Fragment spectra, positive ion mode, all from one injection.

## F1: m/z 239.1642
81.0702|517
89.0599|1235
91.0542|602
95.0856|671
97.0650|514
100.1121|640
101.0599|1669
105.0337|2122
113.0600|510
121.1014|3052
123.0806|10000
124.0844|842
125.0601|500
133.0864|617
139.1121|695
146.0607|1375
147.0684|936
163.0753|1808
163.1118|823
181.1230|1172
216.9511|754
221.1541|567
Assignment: Likely formula C14H22O3 ([M+H]+, ion C14H23O3+). Observed at 3.8 min.
Fragment ions: m/z 221.1541 C14H21O2+ (H2O lost); m/z 181.1230 C11H17O2+ (C3H6O lost); m/z 163.1118 C11H15O+ (C3H8O2 lost); m/z 139.1121 C9H15O+ (C5H8O2 lost); m/z 125.0601 C7H9O2+ (C7H14O lost); m/z 123.0806 C8H11O+ (C6H12O2 lost); m/z 121.1014 C9H13+ (C5H10O3 lost); m/z 113.0600 C6H9O2+ (C8H14O lost); m/z 105.0337 C7H5O+ (C7H18O2 lost); m/z 101.0599 C5H9O2+ (C9H14O lost); m/z 97.0650 C6H9O+ (C8H14O2 lost); m/z 95.0856 C7H11+ (C7H12O3 lost); m/z 91.0542 C7H7+ (C7H16O3 lost); m/z 81.0702 C6H9+ (C8H14O3 lost)
Candidates for C14H22O3 [M+H]+, with the chance of each: 2-[(3S,4R)-4-methyl-2-oxo-3-(3-oxobutyl)cyclohexyl]propanal, CC(=O)CCC1C(=O)C(C(C)C=O)CCC1C (11%); CC(=O)CC=C=C1C(C)(C)CC(O)CC1(C)O (3%); something else (86%)

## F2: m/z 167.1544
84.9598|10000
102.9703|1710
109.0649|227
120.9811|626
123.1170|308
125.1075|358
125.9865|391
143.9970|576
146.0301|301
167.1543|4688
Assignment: Best ion formula, uncertain: C10H19N2+. The call may need more than this one scan. Much of the strong signal is not assigned to this ion. Observed at 3.8 min.

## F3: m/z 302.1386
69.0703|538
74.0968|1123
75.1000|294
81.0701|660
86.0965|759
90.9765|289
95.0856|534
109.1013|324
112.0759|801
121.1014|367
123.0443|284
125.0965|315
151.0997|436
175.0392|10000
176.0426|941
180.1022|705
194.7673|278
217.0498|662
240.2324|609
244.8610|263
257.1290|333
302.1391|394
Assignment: Likely formula C17H19NO4 ([M+H]+, ion C17H20NO4+). Observed at 4.2 min.
Fragment ions: m/z 302.1391 C17H20NO4+ precursor; m/z 217.0498 C12H9O4+ (C5H11N lost); m/z 180.1022 C10H14NO2+ (C7H6O2 lost); m/z 175.0392 C10H7O3+ (C7H13NO lost); m/z 112.0759 C6H10NO+ (C11H10O3 lost); m/z 95.0856 C7H11+; m/z 86.0965 C5H12N+; m/z 81.0701 C6H9+; m/z 74.0968 C4H12N+; m/z 69.0703 C5H9+
Candidates for C17H19NO4 [M+H]+, with the chance of each: CC(=O)C(=Cc1ccc2c(c1)OCO2)C(=O)N1CCCCC1 (in silico) (15%); something else (85%)

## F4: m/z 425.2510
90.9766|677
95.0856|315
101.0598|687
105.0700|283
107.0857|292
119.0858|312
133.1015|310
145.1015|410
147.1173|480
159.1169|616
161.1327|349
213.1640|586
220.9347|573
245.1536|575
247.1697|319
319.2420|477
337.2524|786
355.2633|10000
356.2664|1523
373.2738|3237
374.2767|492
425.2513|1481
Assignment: Low-mass fragments fit 159.1169 C12H15+, 101.0598 C5H9O2+. Observed at 4.2 min.

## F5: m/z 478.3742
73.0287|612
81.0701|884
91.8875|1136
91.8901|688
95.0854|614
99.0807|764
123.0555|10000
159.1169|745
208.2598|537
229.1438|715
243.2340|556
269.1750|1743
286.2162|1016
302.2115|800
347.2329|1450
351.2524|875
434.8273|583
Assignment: Low-mass fragments fit 159.1169 C12H15+, 123.0555 C6H7N2O+, 99.0807 C6H11O+, 95.0854 C7H11+, 81.0701 C6H9+, 73.0287 C3H5O2+. Observed at 4.3 min.

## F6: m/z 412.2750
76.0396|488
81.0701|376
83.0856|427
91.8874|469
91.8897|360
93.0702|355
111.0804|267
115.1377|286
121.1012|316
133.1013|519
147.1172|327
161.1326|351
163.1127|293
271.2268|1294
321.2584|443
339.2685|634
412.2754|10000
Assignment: Low-mass fragments fit 161.1326 C12H17+, 147.1172 C11H15+, 133.1013 C10H13+, 121.1012 C9H13+, 111.0804 C7H11O+, 93.0702 C7H9+, 83.0856 C6H11+, 81.0701 C6H9+, 76.0396 C2H6NO2+. Observed at 4.5 min.

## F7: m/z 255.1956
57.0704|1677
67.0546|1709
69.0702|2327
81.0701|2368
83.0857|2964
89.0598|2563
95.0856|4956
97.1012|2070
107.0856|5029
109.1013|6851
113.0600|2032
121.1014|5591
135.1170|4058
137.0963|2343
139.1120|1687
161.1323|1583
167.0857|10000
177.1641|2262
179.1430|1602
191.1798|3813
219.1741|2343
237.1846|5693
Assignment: Likely formula C15H26O3 ([M+H]+, ion C15H27O3+). Observed at 4.6 min.
Fragment ions: m/z 237.1846 C15H25O2+ (H2O lost); m/z 219.1741 C15H23O+ (2 H2O lost); m/z 191.1798 C14H23+ (CH2O2 + H2O lost); m/z 179.1430 C12H19O+ (C3H8O2 lost); m/z 177.1641 C13H21+ (C2H6O3 lost); m/z 161.1323 C12H17+ (C3H10O3 lost); m/z 139.1120 C9H15O+ (C6H12O2 lost); m/z 137.0963 C9H13O+ (C6H14O2 lost); m/z 135.1170 C10H15+ (C5H12O3 lost); m/z 121.1014 C9H13+ (C6H14O3 lost); m/z 113.0600 C6H9O2+ (C9H18O lost); m/z 109.1013 C8H13+ (C7H14O3 lost); m/z 107.0856 C8H11+ (C7H16O3 lost); m/z 97.1012 C7H13+ (C8H14O3 lost); m/z 95.0856 C7H11+ (C8H16O3 lost); m/z 83.0857 C6H11+ (C9H16O3 lost); m/z 81.0701 C6H9+ (C9H18O3 lost); m/z 69.0702 C5H9+ (C10H18O3 lost); m/z 67.0546 C5H7+ (C10H20O3 lost); m/z 57.0704 C4H9+ (C11H18O3 lost)

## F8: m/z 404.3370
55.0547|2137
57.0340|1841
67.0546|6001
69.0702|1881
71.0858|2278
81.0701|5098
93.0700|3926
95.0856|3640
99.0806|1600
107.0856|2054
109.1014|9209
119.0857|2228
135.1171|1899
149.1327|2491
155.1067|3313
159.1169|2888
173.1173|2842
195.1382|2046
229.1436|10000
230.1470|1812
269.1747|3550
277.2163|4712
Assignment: Likely formula C22H42O5 ([M+NH4]+, ion C22H46NO5+). Observed at 4.7 min.
Fragment ions: m/z 195.1382 C12H19O2+; m/z 173.1173 C9H17O3+; m/z 159.1169 C12H15+; m/z 155.1067 C9H15O2+; m/z 149.1327 C11H17+; m/z 135.1171 C10H15+; m/z 119.0857 C9H11+; m/z 109.1014 C8H13+; m/z 107.0856 C8H11+; m/z 99.0806 C6H11O+; m/z 95.0856 C7H11+; m/z 93.0700 C7H9+; m/z 81.0701 C6H9+; m/z 71.0858 C5H11+; m/z 69.0702 C5H9+; m/z 67.0546 C5H7+; m/z 57.0340 C3H5O+; m/z 55.0547 C4H7+

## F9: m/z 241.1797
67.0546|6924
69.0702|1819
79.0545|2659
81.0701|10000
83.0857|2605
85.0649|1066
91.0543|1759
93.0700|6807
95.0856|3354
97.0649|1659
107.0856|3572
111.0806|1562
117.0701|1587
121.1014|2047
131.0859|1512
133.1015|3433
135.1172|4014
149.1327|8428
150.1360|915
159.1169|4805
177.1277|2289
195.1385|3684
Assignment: Tentatively the lipid FA 12:2;O ethyl ester (C14H24O3, [M+H]+). Observed at 4.7 min.
Fragment ions: m/z 195.1385 C12H19O2+ (C2H6O lost); m/z 177.1277 C12H17O+ (C2H8O2 lost); m/z 159.1169 C12H15+ (C2H10O3 lost); m/z 149.1327 C11H17+ (C3H8O3 lost); m/z 135.1172 C10H15+ (C4H10O3 lost); m/z 131.0859 C10H11+ (C4H14O3 lost); m/z 121.1014 C9H13+ (C5H12O3 lost); m/z 117.0701 C9H9+ (C5H16O3 lost); m/z 111.0806 C7H11O+ (C7H14O2 lost); m/z 107.0856 C8H11+ (C6H14O3 lost); m/z 97.0649 C6H9O+ (C8H16O2 lost); m/z 95.0856 C7H11+ (C7H14O3 lost); m/z 93.0700 C7H9+ (C7H16O3 lost); m/z 91.0543 C7H7+ (C7H18O3 lost); m/z 85.0649 C5H9O+ (C9H16O2 lost); m/z 83.0857 C6H11+ (C8H14O3 lost); m/z 81.0701 C6H9+ (C8H16O3 lost); m/z 79.0545 C6H7+ (C8H18O3 lost); m/z 69.0702 C5H9+ (C9H16O3 lost); m/z 67.0546 C5H7+ (C9H18O3 lost)

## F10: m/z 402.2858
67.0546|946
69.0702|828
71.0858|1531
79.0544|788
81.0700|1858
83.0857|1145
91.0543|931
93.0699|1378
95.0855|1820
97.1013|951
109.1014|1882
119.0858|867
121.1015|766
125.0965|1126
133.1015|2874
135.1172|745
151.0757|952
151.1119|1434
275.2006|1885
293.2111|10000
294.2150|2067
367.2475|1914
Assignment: Tentatively the lipid MG 18:3;O2 (C21H36O6, [M+NH4]+). Observed at 4.9 min.
Fragment ions: m/z 367.2475 C21H35O5+ (H2O + NH3 lost); m/z 293.2111 C18H29O3+ (C3H11NO3 lost); m/z 275.2006 C18H27O2+ (C3H13NO4 lost); m/z 151.1119 C10H15O+; m/z 151.0757 C9H11O2+; m/z 135.1172 C10H15+; m/z 133.1015 C10H13+; m/z 125.0965 C8H13O+; m/z 121.1015 C9H13+; m/z 119.0858 C9H11+; m/z 109.1014 C8H13+; m/z 97.1013 C7H13+; m/z 95.0855 C7H11+; m/z 93.0699 C7H9+; m/z 91.0543 C7H7+; m/z 83.0857 C6H11+; m/z 81.0700 C6H9+; m/z 79.0544 C6H7+; m/z 71.0858 C5H11+; m/z 69.0702 C5H9+; m/z 67.0546 C5H7+

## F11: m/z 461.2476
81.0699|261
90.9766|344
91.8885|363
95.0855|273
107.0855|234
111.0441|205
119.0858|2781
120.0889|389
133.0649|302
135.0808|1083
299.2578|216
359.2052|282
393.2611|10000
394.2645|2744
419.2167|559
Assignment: Low-mass fragments fit 135.0808 C9H11O+, 119.0858 C9H11+. Observed at 5.1 min.

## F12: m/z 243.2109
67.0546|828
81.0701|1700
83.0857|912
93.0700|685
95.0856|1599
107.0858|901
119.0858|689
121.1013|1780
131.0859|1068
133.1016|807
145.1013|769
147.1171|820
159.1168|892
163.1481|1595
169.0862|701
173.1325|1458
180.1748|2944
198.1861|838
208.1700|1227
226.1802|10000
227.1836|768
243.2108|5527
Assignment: Composition C18H27+; not identified further. This ion alone may not settle the call. Observed at 5.1 min.

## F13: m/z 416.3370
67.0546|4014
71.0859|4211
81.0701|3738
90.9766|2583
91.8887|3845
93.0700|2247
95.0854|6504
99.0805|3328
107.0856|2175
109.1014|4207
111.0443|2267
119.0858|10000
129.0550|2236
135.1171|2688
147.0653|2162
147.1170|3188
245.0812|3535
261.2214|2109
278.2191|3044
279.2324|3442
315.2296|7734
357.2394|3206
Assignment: Best ion formula, uncertain: C23H46NO5+. Observed at 5.4 min.
Fragment ions: m/z 147.1170 C11H15+; m/z 147.0653 C6H11O4+; m/z 135.1171 C10H15+; m/z 129.0550 C6H9O3+; m/z 119.0858 C9H11+; m/z 111.0443 C6H7O2+; m/z 109.1014 C8H13+; m/z 107.0856 C8H11+; m/z 99.0805 C6H11O+; m/z 95.0854 C7H11+; m/z 93.0700 C7H9+; m/z 81.0701 C6H9+; m/z 71.0859 C5H11+; m/z 67.0546 C5H7+

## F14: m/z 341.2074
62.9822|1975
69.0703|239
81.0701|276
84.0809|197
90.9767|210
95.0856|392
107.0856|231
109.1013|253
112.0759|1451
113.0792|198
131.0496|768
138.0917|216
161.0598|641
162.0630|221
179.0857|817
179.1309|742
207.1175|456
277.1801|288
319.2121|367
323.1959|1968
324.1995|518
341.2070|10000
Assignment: Low-mass fragments fit 138.0917 C8H12NO+, 112.0759 C6H10NO+, 109.1013 C8H13+, 107.0856 C8H11+, 95.0856 C7H11+, 84.0809 C5H10N+, 81.0701 C6H9+, 69.0703 C5H9+. Observed at 5.4 min.

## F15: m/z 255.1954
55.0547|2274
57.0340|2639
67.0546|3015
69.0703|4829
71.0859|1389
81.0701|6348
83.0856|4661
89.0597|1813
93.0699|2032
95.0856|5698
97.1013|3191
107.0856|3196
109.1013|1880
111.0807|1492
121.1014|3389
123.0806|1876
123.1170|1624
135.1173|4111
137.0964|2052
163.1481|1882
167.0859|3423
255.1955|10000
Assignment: [M+H-H2O]+ of C15H28O4; a weak lead is 14-methoxy-14-oxotetradecanoic acid, COC(=O)CCCCCCCCCCCCC(=O)O or something close to it. Observed at 5.4 min.
Fragment ions: m/z 255.1955 C15H27O3+ precursor; m/z 163.1481 C12H19+ (C3H8O3 lost); m/z 137.0964 C9H13O+ (C6H14O2 lost); m/z 135.1173 C10H15+ (C5H12O3 lost); m/z 123.1170 C9H15+ (C6H12O3 lost); m/z 123.0806 C8H11O+ (C7H16O2 lost); m/z 121.1014 C9H13+ (C6H14O3 lost); m/z 111.0807 C7H11O+ (C8H16O2 lost); m/z 109.1013 C8H13+ (C7H14O3 lost); m/z 107.0856 C8H11+ (C7H16O3 lost); m/z 97.1013 C7H13+ (C8H14O3 lost); m/z 95.0856 C7H11+ (C8H16O3 lost); m/z 93.0699 C7H9+ (C8H18O3 lost); m/z 83.0856 C6H11+ (C9H16O3 lost); m/z 81.0701 C6H9+ (C9H18O3 lost); m/z 71.0859 C5H11+ (C10H16O3 lost); m/z 69.0703 C5H9+ (C10H18O3 lost); m/z 67.0546 C5H7+ (C10H20O3 lost); m/z 57.0340 C3H5O+ (C12H22O2 lost); m/z 55.0547 C4H7+
Candidates for C15H28O4 [M+H-H2O]+, with the chance of each: 14-methoxy-14-oxotetradecanoic acid, COC(=O)CCCCCCCCCCCCC(=O)O (37%); something else (63%)

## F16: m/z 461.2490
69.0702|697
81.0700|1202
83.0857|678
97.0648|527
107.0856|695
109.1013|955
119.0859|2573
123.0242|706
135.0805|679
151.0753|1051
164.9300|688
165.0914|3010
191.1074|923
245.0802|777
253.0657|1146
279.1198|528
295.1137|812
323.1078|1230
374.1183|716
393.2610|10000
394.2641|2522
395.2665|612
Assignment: Low-mass fragments fit 165.0914 C10H13O2+, 135.0805 C9H11O+, 119.0859 C9H11+, 109.1013 C8H13+, 107.0856 C8H11+, 97.0648 C6H9O+, 83.0857 C6H11+, 81.0700 C6H9+, 69.0702 C5H9+. Candidate ion formulas, none certain: C21H37N2O9+ 0.18. Observed at 5.5 min.

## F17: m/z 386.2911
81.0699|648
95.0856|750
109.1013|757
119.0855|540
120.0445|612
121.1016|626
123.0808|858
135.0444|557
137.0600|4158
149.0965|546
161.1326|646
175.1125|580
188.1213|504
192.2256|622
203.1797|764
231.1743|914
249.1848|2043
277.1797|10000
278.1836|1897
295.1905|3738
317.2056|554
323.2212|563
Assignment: Best ion formula, uncertain: C21H40NO5+. Much of the strong signal is not assigned to this ion. Observed at 6.3 min.

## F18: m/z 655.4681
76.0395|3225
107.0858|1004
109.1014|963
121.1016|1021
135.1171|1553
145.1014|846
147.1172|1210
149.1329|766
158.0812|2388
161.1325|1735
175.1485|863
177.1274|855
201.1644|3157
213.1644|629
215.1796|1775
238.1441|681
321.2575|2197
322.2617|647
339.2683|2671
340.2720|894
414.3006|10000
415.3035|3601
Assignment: Likely formula C39H59NO6 ([M+NH4]+, ion C39H63N2O6+). Class: Steroids and steroid derivatives. Observed at 6.8 min.
Fragment ions: m/z 414.3006 C26H40NO3+; m/z 339.2683 C24H35O+; m/z 321.2575 C24H33+; m/z 238.1441 C13H20NO3+; m/z 215.1796 C16H23+; m/z 213.1644 C16H21+; m/z 201.1644 C15H21+; m/z 177.1274 C12H17O+; m/z 175.1485 C13H19+; m/z 161.1325 C12H17+; m/z 158.0812 C7H12NO3+; m/z 149.1329 C11H17+; m/z 147.1172 C11H15+; m/z 145.1014 C11H13+; m/z 135.1171 C10H15+; m/z 121.1016 C9H13+; m/z 109.1014 C8H13+; m/z 107.0858 C8H11+; m/z 76.0395 C2H6NO2+
Candidates for C39H59NO6 [M+NH4]+, with the chance of each: CC(C)Cc1ccc(C(C)C(=O)OC2CCC3(C)C(C2)CC(O)C2C3CCC3(C)C(C(C)CCC(=O)NCC(=O)O)CCC23)cc1 (in silico) (10%); CC(C)Cc1ccc(C(C)C(=O)OC2CC3CC(O)CCC3(C)C3CCC4(C)C(C(C)CCC(=O)NCC(=O)O)CCC4C23)cc1 (in silico) (4%); something else (86%)

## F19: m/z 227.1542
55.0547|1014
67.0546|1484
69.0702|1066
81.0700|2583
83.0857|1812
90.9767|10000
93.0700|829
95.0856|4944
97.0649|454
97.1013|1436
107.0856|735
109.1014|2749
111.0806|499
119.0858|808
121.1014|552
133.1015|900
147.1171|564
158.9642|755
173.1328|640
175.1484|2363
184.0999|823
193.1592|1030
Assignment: Best ion formula, uncertain: C15H19N2+. The call may need more than this one scan. Observed at 7.1 min.
Fragment ions: m/z 173.1328 C13H17+ (C2H2N2 lost); m/z 147.1171 C11H15+ (C4H4N2 lost); m/z 133.1015 C10H13+ (C5H6N2 lost); m/z 121.1014 C9H13+ (C6H6N2 lost); m/z 119.0858 C9H11+ (C6H8N2 lost); m/z 109.1014 C8H13+ (C7H6N2 lost); m/z 107.0856 C8H11+ (C7H8N2 lost); m/z 97.1013 C7H13+ (C8H6N2 lost); m/z 95.0856 C7H11+ (C8H8N2 lost); m/z 93.0700 C7H9+ (C8H10N2 lost); m/z 83.0857 C6H11+ (C9H8N2 lost); m/z 81.0700 C6H9+ (C9H10N2 lost); m/z 69.0702 C5H9+ (C10H10N2 lost); m/z 67.0546 C5H7+ (C10H12N2 lost); m/z 55.0547 C4H7+ (C11H12N2 lost)
Candidates for C15H18N2 [M+H]+, with the chance of each: N-Isopropyl-N-phenyl-p-phenylenediamine, CC(C)Nc1ccc(Nc2ccccc2)cc1 (47%); something else (53%)

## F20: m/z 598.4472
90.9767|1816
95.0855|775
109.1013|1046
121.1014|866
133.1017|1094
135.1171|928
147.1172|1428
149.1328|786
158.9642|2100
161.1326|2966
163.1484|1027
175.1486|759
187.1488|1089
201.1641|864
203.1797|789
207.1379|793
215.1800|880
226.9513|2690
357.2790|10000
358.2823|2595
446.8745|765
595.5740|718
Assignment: Best ion formula, uncertain: C37H60NO5+. Observed at 7.3 min.
Fragment ions: m/z 357.2790 C24H37O2+; m/z 215.1800 C16H23+; m/z 207.1379 C13H19O2+; m/z 203.1797 C15H23+; m/z 201.1641 C15H21+; m/z 187.1488 C14H19+; m/z 175.1486 C13H19+; m/z 163.1484 C12H19+; m/z 161.1326 C12H17+; m/z 149.1328 C11H17+; m/z 147.1172 C11H15+; m/z 135.1171 C10H15+; m/z 133.1017 C10H13+; m/z 121.1014 C9H13+; m/z 109.1013 C8H13+; m/z 95.0855 C7H11+

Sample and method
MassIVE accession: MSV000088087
